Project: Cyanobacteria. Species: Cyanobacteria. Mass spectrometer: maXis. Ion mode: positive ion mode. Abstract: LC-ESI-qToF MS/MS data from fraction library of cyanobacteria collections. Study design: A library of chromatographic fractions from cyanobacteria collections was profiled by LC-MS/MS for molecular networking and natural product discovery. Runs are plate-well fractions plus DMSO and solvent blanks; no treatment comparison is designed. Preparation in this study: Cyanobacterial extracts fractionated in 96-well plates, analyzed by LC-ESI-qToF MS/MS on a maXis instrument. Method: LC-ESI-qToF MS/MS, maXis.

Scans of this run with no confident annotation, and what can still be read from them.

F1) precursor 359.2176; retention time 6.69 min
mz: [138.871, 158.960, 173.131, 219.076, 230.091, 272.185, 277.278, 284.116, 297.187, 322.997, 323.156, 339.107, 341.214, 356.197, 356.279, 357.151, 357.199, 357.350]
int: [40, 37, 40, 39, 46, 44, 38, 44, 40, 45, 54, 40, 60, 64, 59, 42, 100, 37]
Ion formula probably C20H32NaO4+. A better scan would help confirm this.

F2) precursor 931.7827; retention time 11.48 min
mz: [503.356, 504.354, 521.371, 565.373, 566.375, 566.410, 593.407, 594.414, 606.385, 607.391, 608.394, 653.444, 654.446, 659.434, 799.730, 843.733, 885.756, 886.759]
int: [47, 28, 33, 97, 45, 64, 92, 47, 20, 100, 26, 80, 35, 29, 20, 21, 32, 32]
Ion formula probably C59H104NaO6+. This ion alone may not settle the call.

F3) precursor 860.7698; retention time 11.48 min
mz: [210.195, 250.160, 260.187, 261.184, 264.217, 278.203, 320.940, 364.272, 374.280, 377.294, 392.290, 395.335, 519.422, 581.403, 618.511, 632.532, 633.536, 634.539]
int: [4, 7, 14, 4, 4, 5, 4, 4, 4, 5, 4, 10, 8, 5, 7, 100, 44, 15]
annotation: [null, "C18H20N+", "C13H26NO4+", null, "C13H30NO4+", null, null, null, null, null, null, null, null, null, "C38H68NO5+", "C39H70NO5+", null, null]
Ion formula probably C54H102NO6+. Confidence 0.53.

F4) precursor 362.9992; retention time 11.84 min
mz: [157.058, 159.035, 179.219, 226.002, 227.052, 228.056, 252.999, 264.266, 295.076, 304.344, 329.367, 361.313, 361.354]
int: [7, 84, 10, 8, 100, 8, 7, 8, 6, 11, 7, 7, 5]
Likely inorganic or metal-containing ion. A better scan would help confirm this. Confidence 0.67.

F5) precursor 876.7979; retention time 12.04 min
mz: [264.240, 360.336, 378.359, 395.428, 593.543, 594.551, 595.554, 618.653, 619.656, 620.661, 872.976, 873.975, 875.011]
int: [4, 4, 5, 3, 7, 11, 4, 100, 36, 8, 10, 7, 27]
annotation: [null, null, null, null, "C38H73O4+", "C37H72NO4+", null, "C42H84NO+", null, null, null, null, null]
Ion formula probably C55H106NO6+. Confidence 0.57.

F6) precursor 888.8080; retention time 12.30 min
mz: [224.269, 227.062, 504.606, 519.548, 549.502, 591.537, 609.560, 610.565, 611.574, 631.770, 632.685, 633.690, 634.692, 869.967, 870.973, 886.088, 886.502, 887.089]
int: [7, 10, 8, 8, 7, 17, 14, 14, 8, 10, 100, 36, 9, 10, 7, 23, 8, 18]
annotation: [null, null, null, "C36H71O+", null, "C38H71O4+", null, null, "C42H75O2+", null, null, null, null, null, null, null, null, null]
Ion formula probably C56H106NO6+.

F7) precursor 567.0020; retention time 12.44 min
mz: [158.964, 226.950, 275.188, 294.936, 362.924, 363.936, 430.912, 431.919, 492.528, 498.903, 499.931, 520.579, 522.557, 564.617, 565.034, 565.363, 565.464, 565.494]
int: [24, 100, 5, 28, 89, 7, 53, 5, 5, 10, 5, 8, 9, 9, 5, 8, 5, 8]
Likely inorganic or metal-containing ion. Confidence 0.80.
